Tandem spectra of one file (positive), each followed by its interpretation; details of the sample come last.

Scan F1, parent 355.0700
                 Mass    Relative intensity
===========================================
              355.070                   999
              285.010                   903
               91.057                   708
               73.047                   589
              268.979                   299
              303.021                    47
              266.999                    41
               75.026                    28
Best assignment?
Reads as siloxane background ion. tR 4 s. CE 35.

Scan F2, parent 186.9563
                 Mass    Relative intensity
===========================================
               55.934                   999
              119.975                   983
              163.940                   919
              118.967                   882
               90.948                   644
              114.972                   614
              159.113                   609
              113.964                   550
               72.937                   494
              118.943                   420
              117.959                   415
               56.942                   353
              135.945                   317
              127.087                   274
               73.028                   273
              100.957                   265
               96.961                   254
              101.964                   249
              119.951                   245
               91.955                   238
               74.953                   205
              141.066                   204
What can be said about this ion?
Reads as inorganic or metal-containing ion. tR 7 s. CE 35.

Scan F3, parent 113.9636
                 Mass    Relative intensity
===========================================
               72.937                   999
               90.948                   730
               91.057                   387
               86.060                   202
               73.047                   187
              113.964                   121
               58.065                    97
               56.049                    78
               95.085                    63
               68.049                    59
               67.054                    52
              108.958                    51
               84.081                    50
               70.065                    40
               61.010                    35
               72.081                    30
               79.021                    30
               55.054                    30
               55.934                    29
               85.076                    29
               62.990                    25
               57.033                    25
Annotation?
Probably not a sample metabolite as such: iron adduct ion, FeC2H4NO+. This scan alone may not settle the call. tR 6 s. CE 35.

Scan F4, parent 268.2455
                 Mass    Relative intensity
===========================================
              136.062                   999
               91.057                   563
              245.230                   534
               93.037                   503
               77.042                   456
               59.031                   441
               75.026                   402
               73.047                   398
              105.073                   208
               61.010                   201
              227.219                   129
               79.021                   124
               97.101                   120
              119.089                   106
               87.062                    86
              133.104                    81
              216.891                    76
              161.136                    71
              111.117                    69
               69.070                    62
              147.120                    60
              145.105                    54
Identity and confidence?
No formula scored well. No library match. tR 4 s. CE 35.

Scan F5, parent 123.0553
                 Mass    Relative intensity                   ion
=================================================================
              123.055                   999           precursor
               81.070                   349
               80.049                   331 C5H6N+ loss of HNCO
               95.049                   294
               96.044                   255 C5H6NO+ loss of HCN
               67.054                   138  C5H7+ loss of CN2O
               79.054                   118
               95.060                   111  C5H7N2+ loss of CO
               95.085                   107
               77.039                    57
               53.039                    56 C4H5+ loss of C2H2N2O
              105.045                    52 C6H5N2+ loss of H2O
               78.034                    49 C5H4N+ loss of CH3NO
               55.054                    48 C4H7+ loss of C2N2O
              108.057                    43
               81.045                    35 C4H5N2+ loss of C2H2O
               68.049                    29 C4H6N+ loss of C2HNO
               93.070                    27
              105.070                    23
              111.055                    20
              107.049                    20
               65.039                    18 C5H5+ loss of CH2N2O
What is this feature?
The ion is C6H7N2O+. The spectrum may be mixed. tR 6 s. CE 35.

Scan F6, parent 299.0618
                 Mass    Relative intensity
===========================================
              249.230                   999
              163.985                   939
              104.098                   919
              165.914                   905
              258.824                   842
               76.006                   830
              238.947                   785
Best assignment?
Best ion formula, uncertain: C12H16N2O3PS+. Much of the strong signal is not assigned to this ion. tR 2 s. CE 35.

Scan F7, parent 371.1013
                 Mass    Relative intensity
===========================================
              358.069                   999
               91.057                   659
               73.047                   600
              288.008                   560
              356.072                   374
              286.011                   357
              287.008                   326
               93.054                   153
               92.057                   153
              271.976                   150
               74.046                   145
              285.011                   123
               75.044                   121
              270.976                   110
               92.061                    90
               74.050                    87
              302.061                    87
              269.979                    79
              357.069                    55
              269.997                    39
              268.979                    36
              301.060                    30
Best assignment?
Reads as metal adduct ion. tR 4 s. CE 35.

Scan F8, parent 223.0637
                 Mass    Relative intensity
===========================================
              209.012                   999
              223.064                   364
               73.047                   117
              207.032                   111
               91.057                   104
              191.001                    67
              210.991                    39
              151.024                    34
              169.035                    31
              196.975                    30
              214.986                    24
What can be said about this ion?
Reads as metal adduct ion. tR 8 s. CE 35.

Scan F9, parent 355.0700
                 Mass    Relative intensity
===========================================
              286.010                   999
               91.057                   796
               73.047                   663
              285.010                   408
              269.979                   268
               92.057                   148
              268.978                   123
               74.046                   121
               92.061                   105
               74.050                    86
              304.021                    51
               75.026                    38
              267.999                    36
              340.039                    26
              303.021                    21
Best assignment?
Reads as siloxane background ion. This scan alone may not settle the call. tR 1 s. CE 35.

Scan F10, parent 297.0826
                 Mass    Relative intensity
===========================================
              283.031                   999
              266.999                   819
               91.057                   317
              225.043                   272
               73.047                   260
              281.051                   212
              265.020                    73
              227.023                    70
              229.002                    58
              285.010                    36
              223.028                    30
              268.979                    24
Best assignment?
Reads as siloxane background ion. tR 6 s. CE 35.

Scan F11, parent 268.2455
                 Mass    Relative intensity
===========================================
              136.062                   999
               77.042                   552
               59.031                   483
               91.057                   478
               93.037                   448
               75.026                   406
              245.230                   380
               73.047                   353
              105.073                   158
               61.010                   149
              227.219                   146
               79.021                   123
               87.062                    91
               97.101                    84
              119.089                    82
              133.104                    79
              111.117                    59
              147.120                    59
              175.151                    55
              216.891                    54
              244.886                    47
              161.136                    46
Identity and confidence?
No formula scored well. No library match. tR 8 s. CE 35.

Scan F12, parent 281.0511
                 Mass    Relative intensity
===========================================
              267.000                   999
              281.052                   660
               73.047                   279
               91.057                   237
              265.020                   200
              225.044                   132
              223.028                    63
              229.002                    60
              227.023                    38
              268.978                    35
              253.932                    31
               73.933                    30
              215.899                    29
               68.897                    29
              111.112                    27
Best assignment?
Reads as siloxane background ion. tR 5 s. CE 35.

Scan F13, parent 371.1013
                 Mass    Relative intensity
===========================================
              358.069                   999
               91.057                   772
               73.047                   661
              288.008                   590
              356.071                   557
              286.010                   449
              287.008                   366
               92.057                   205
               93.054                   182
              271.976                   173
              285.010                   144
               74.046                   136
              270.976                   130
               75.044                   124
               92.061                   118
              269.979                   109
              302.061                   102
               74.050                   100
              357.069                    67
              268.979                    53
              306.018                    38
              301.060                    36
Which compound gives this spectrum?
Reads as metal adduct ion. tR 8 s. CE 35.

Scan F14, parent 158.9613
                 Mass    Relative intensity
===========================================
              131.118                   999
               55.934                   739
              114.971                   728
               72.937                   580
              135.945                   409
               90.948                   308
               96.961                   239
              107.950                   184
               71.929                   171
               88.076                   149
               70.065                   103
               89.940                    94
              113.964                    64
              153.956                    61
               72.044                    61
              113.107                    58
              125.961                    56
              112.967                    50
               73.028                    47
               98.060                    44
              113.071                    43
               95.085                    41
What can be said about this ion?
Probably not a sample metabolite as such: iron adduct ion, FeC3H5NO3+. tR 6 s. CE 35.

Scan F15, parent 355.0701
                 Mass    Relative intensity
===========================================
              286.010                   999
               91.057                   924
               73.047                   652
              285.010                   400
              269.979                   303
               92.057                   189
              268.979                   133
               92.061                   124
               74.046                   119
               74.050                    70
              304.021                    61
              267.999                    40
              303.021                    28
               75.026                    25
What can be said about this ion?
Reads as siloxane background ion. This scan alone may not settle the call. tR 4 s. CE 35.

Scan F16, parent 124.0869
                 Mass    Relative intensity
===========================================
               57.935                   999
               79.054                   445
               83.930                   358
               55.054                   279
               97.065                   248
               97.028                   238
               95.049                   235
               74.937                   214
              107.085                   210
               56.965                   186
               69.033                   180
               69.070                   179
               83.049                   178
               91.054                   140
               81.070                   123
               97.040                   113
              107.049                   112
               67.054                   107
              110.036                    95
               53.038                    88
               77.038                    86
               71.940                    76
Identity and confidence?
Best ion formula, uncertain: C6H10N3+. Much of the strong signal is not assigned to this ion. tR 2 s. CE 35.

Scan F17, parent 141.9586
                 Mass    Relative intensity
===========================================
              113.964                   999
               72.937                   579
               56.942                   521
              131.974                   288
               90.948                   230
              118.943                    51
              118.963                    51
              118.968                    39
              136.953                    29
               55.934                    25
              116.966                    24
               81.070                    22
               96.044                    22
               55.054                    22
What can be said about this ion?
Reads as inorganic or metal-containing ion. tR 6 s. CE 35.

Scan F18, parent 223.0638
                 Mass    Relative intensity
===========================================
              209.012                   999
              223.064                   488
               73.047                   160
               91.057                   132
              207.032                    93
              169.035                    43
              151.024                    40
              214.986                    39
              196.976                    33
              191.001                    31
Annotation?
Reads as metal adduct ion. tR 5 s. CE 35.

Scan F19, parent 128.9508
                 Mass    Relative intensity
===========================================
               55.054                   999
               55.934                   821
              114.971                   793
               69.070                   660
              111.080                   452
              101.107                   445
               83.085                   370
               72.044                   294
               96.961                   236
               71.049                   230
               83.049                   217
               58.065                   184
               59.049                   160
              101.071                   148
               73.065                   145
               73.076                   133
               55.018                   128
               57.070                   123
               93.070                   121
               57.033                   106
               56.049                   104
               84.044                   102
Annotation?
Best ion formula, uncertain: C2H3Cl2O2+. This spectrum alone may not be enough to confirm it. Much of the strong signal is not assigned to this ion. The spectrum may be mixed. tR 3 s. CE 35.

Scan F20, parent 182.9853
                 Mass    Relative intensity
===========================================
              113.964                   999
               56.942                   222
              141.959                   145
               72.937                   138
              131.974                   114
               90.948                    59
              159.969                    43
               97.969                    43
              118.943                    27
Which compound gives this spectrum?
Reads as inorganic or metal-containing ion. tR 6 s. CE 35.

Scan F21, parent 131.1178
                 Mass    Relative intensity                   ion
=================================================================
              131.118                   999           precursor
               93.037                   254
               75.026                   180
               88.076                   171 C4H10NO+ loss of C2H5N
              103.087                   139 C4H11N2O+ loss of C2H4
               70.065                   100 C4H8N+ loss of C2H7NO
               56.049                    97 C3H6N+ loss of C3H9NO
               71.929                    63
              107.950                    63
               85.076                    52 C4H9N2+ loss of C2H6O
               72.937                    43
               84.081                    38 C5H10N+ loss of CH5NO
               86.060                    35 C4H8NO+ loss of C2H7N
               86.084                    35
               85.065                    35 C5H9O+ loss of CH6N2
              129.102                    32
              125.961                    30
               58.065                    27 C3H8N+ loss of C3H7NO
               72.044                    26 C3H6NO+ loss of C3H9N
               67.054                    25 C5H7+ loss of CH8N2O
              113.107                    24 C6H13N2+ loss of H2O
               84.068                    23
Annotation?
The ion is C6H15N2O+. Class: Diazinanes. May be an in-source fragment. The spectrum may be mixed. tR 5 s. CE 35.

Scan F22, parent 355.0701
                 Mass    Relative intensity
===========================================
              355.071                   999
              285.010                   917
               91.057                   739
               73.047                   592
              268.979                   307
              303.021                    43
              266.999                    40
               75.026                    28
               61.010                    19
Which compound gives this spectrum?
Reads as siloxane background ion. tR 7 s. CE 35.

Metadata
Source: Homo sapiens
Acquired on: Thermo Orbitrap Fusion Lumos Tribrid
Material: pre-infusion CD19 CAR-T cells
Clinical group: leukemia
Method: reversed-phase positive mode
Run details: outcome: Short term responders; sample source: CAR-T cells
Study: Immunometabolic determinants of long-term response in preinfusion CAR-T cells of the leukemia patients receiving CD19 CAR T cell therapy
